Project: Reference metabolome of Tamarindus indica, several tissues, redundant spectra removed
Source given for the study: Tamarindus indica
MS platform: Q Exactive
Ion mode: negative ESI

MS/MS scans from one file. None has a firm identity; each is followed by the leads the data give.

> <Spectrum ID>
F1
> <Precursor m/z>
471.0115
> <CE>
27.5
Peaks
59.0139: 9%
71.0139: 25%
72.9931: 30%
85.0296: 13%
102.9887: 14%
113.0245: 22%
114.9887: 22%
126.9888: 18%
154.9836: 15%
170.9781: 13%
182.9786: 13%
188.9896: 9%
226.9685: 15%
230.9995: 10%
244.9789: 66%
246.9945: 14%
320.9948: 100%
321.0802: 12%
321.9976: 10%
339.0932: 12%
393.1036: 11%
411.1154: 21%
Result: Small ions: 113.0245 C5H5O3-, 85.0296 C4H5O2-, 72.9931 C2HO3-, 71.0139 C3H3O2-, 59.0139 C2H3O2-. Commonly read as 113.0245 (hexuronic acid or hexose fragment), though other structures fit. No formula scored well. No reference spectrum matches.

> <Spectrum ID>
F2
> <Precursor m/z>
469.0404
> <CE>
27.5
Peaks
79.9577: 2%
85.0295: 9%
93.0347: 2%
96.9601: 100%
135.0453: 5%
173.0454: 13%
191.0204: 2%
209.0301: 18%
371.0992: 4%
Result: Small ions: 85.0295 C4H5O2-. Candidate ion formulas, none certain: C14H17N2O14S- (94% of fragment height). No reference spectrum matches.

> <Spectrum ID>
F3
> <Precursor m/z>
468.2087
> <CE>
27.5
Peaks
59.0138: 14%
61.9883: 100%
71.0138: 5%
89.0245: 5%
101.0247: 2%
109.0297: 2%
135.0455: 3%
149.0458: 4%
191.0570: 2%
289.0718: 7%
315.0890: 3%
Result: Small ions: 89.0245 C3H5O3-, 59.0138 C2H3O2-. No formula scored well. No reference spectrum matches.

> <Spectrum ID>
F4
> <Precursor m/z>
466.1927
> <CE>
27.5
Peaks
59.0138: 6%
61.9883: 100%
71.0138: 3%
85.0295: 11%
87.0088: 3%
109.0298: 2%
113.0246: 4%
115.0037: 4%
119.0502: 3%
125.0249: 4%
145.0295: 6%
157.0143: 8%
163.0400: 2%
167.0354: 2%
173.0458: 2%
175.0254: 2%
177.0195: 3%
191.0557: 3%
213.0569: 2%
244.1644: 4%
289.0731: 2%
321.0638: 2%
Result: Small ions: 157.0143 C6H5O5-, 85.0295 C4H5O2-, 59.0138 C2H3O2-. No formula scored well. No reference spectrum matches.

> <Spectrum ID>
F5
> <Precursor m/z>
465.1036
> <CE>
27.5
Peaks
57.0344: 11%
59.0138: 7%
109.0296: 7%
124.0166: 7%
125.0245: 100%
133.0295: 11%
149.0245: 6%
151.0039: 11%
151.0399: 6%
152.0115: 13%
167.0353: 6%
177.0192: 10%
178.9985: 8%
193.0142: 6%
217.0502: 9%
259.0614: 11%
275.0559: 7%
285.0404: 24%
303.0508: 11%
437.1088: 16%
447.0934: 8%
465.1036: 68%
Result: [M-H]- of C21H22O12; probably O=C1c2c(O)cc(O)cc2OC(c2ccc(O)c(OC3OC(CO)C(O)C(O)C3O)c2)C1O or a near isomer. Likely class: Flavonoids. Confidence 0.71.
Fragment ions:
  465.1036: C21H21O12- precursor
  447.0934: C21H19O11- (H2O lost)
  437.1088: C20H21O11- (CO lost)
  303.0508: C15H11O7-
  285.0404: C15H9O6-
  275.0559: C14H11O6-
  259.0614: C14H11O5-
  217.0502: C12H9O4-
  193.0142: C9H5O5-
  177.0192: C9H5O4-
  167.0353: C8H7O4-
  152.0115: C7H4O4-•
  151.0399: C8H7O3-
  149.0245: C8H5O3-
  133.0295: C8H5O2-
  125.0245: C6H5O3-
  109.0296: C6H5O2-
  59.0138: C2H3O2-
  57.0344: C3H5O-

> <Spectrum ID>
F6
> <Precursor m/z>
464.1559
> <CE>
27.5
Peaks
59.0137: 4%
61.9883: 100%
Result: Candidate ion formulas, none certain: C14H30N3O12S- (94% of fragment height). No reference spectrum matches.

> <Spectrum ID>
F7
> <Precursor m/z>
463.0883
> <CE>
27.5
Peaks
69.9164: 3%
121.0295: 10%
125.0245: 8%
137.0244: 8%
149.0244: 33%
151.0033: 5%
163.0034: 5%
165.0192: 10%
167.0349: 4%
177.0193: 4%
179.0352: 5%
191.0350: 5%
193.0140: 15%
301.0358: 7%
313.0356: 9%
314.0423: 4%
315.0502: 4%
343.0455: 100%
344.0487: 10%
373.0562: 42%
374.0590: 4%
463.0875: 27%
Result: [M-H]- of C21H20O12; a weak lead is O=c1cc(-c2cc(O)c(O)c(O)c2)oc2cc(O)c(C3OC(CO)C(O)C(O)C3O)c(O)c12 or something close to it. Likely class: Flavonoids. Confidence 0.51.
Fragment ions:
  463.0875: C21H19O12- precursor
  373.0562: C18H13O9- (C3H6O3 lost)
  343.0455: C17H11O8-
  313.0356: C16H9O7-
  301.0358: C15H9O7-
  193.0140: C9H5O5-
  191.0350: C10H7O4-
  179.0352: C9H7O4-
  165.0192: C8H5O4-
  149.0244: C8H5O3-
  137.0244: C7H5O3-
  125.0245: C6H5O3-
  121.0295: C7H5O2-

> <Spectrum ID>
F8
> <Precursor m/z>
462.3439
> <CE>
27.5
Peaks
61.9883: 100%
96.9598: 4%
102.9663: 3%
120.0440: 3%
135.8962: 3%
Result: Candidate ion formulas, none certain: C24H48NO7- (58% of fragment height). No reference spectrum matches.

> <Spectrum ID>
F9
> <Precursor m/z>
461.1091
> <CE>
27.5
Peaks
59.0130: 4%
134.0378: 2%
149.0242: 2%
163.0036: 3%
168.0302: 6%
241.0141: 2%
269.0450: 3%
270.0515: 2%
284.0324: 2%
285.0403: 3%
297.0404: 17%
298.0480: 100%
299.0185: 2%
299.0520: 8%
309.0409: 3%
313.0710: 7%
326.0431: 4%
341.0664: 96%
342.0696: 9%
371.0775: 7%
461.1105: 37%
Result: [M-H]- of C22H22O11; probably Swertiajaponin, COc1cc2oc(-c3ccc(O)c(O)c3)cc(=O)c2c(O)c1C1OC(CO)C(O)C(O)C1O or a near isomer. Likely class: Flavonoids. Confidence 0.78.
Fragment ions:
  461.1105: C22H21O11- precursor
  371.0775: C19H15O8- (C3H6O3 lost)
  341.0664: C18H13O7-
  298.0480: C16H10O6-•
  297.0404: C16H9O6-
  59.0130: C2H3O2-

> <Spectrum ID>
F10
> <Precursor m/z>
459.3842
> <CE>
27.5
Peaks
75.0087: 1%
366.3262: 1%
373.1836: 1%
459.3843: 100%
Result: Tentative composition C30H51O3-. Confidence 0.89.
Fragment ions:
  459.3843: C30H51O3- precursor
  75.0087: C2H3O3-

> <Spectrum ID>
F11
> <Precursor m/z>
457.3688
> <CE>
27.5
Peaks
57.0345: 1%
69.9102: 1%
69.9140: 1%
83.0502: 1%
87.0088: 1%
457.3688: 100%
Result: Ion formula C30H49O3-; adduct and structure open. Confidence 0.97.
Fragment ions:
  457.3688: C30H49O3- precursor
  87.0088: C3H3O3-
  83.0502: C5H7O-
  57.0345: C3H5O-

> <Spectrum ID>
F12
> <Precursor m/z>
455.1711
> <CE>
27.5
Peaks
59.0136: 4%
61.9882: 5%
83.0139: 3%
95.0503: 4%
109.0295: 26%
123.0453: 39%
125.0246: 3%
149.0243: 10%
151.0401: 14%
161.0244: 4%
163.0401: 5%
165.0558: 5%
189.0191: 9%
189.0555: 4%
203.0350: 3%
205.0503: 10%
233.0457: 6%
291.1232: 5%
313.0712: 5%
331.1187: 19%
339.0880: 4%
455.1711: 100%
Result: Tentative composition C25H27O8-. Confidence 0.89.
Fragment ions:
  455.1711: C25H27O8- precursor
  339.0880: C19H15O6-
  331.1187: C18H19O6-
  233.0457: C12H9O5-
  205.0503: C11H9O4-
  203.0350: C11H7O4-
  189.0555: C11H9O3-
  165.0558: C9H9O3-
  163.0401: C9H7O3-
  161.0244: C9H5O3-
  151.0401: C8H7O3-
  149.0243: C8H5O3-
  125.0246: C6H5O3-
  123.0453: C7H7O2-
  109.0295: C6H5O2-
  95.0503: C6H7O-
  83.0139: C4H3O2-
  59.0136: C2H3O2-

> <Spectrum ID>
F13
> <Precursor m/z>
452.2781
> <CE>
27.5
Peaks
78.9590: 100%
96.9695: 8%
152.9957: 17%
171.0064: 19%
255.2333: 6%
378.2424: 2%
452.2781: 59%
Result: [M-H]- of C21H44NO7P; probably GPNAE 16:0, CCCCCCCCCCCCCCCC(=O)NCCOP(=O)(O)OCC(O)CO or a near isomer. Likely class: Glycerophospholipids. Confidence 0.79.
Fragment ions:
  452.2781: C21H43NO7P- precursor
  255.2333: C16H31O2-
  171.0064: C3H8O6P-
  152.9957: C3H6O5P-
  96.9695: H2O4P-
  78.9590: O3P-
Structure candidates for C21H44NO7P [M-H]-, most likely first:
  0.79 GPNAE 16:0, CCCCCCCCCCCCCCCC(=O)NCCOP(=O)(O)OCC(O)CO
  0.09 CCCCCCCCCCCCCCCC(=O)C(CN)OP(=O)(O)OCC(O)CO
  0.12 none of these

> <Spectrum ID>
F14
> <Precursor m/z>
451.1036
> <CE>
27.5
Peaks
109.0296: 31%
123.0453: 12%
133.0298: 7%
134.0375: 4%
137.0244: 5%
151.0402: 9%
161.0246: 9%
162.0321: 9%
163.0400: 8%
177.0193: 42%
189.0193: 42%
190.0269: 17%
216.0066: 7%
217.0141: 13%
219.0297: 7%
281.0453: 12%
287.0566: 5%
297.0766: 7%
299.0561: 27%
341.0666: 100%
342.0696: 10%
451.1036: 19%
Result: Likely formula C24H20O9 ([M-H]-, ion C24H19O9-). Likely class: Flavonoids. Confidence 0.96.
Fragment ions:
  451.1036: C24H19O9- precursor
  341.0666: C18H13O7-
  299.0561: C16H11O6-
  297.0766: C17H13O5-
  287.0566: C15H11O6-
  281.0453: C16H9O5-
  219.0297: C11H7O5-
  190.0269: C10H6O4-•
  177.0193: C9H5O4-
  163.0400: C9H7O3-
  161.0246: C9H5O3-
  151.0402: C8H7O3-
  137.0244: C7H5O3-
  133.0298: C8H5O2-
  123.0453: C7H7O2-
  109.0296: C6H5O2-
Structure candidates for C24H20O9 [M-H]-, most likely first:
  0.30 Cinchonain-Ib, O=C1CC(c2ccc(O)c(O)c2)c2c(cc(O)c3c2OC(c2ccc(O)c(O)c2)C(O)C3)O1
  0.21 cinchonain Id, O=C1CC(c2ccc(O)c(O)c2)c2c(O)cc3c(c2O1)CC(O)C(c1ccc(O)c(O)c1)O3
  0.05 O=C1CC(c2ccc(O)c(O)c2)c2c(cc3c(c2O)CC(O)C(c2ccc(O)c(O)c2)O3)O1
  0.44 none of these

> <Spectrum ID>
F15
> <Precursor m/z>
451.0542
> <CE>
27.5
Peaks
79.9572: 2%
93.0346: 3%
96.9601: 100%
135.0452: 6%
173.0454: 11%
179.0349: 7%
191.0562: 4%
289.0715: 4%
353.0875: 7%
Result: Tentative composition C16H19O13S-. Confidence 0.70.
Fragment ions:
  353.0875: C16H17O9- (H2O4S lost)
  289.0715: C15H13O6-
  191.0562: C7H11O6-
  179.0349: C9H7O4-
  173.0454: C7H9O5-
  135.0452: C8H7O2-
  96.9601: HO4S-
Structure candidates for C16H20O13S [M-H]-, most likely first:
  0.11 O=C(CC(OS(=O)(=O)O)c1ccc(O)c(O)c1)OC1CC(O)(C(=O)O)CC(O)C1O (in silico)
  0.89 none of these

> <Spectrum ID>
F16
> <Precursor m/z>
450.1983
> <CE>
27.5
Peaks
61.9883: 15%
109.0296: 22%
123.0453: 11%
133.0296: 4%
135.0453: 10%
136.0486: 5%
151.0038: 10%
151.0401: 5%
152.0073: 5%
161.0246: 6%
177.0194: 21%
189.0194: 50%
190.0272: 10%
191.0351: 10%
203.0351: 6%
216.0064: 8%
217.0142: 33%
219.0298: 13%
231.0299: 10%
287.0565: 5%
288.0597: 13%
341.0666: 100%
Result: Small ions: 123.0453 C7H7O2-, 109.0296 C6H5O2-. No formula scored well. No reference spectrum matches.

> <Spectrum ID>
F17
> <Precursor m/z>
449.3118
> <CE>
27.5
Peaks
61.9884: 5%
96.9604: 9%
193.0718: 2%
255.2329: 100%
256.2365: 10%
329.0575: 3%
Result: Tentative composition C23H45O8-. Confidence 0.83.
Fragment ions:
  255.2329: C16H31O2-

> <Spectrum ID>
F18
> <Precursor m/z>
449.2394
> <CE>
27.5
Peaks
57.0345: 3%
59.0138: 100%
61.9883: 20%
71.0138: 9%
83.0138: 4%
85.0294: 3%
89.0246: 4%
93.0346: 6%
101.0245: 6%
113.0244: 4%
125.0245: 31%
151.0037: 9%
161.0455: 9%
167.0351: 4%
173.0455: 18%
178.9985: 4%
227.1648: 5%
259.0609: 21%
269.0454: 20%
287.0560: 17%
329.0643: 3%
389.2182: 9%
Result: Tentative composition C21H37O10-. The call may need more than this one scan. Confidence 0.75.
Fragment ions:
  389.2182: C19H33O8- (C2H4O2 lost)
  227.1648: C13H23O3-
  173.0455: C7H9O5-
  161.0455: C6H9O5-
  125.0245: C6H5O3-
  113.0244: C5H5O3-
  101.0245: C4H5O3-
  93.0346: C6H5O-
  71.0138: C3H3O2-
  59.0138: C2H3O2-

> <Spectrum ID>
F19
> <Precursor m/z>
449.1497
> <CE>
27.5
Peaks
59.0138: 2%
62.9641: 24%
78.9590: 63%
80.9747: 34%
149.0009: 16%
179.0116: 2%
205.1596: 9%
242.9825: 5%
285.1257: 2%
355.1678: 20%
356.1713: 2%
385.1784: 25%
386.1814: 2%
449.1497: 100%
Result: Likely formula C19H32O8P2 ([M-H]-, ion C19H31O8P2-). Confidence 0.72.
Fragment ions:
  449.1497: C19H31O8P2- precursor
  355.1678: C18H28O5P- (CH3O3P lost)
  242.9825: C5H9O7P2-
  205.1596: C14H21O-
  149.0009: C4H6O4P-
  80.9747: H2O3P-
  78.9590: O3P-

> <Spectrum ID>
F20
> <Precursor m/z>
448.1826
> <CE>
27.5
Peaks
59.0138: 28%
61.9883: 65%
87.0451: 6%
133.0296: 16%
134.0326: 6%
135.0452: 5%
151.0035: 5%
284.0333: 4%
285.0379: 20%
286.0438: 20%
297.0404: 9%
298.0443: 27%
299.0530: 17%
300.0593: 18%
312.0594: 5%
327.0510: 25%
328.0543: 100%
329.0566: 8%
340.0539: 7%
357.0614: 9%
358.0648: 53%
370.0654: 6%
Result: Small ions: 87.0451 C4H7O2-, 59.0138 C2H3O2-. No formula scored well. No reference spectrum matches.

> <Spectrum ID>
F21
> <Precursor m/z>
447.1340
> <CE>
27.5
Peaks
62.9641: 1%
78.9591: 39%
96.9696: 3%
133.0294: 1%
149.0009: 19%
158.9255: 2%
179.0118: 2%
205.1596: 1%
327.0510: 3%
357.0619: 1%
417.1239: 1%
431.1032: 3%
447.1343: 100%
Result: Tentative composition C19H29O8P2-. Confidence 0.57.
Fragment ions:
  447.1343: C19H29O8P2- precursor
  431.1032: C18H25O8P2- (CH4 lost)
  179.0118: C5H8O5P-
  149.0009: C4H6O4P-
  96.9696: H2O4P-
  78.9591: O3P-
Structure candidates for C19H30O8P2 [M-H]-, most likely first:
  0.47 CC(C)(C)c1ccc(OP2(=O)OCC3(COP(=O)(O)OC3)CO2)c(C(C)(C)C)c1
  0.53 none of these

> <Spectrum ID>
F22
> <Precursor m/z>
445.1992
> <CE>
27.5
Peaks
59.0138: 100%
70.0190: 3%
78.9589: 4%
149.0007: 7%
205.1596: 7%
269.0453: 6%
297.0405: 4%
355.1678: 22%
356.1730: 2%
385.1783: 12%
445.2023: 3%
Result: Precursor loses C2H4O2 to 385.1783. Small ions: 59.0138 C2H3O2-. No formula scored well. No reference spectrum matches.
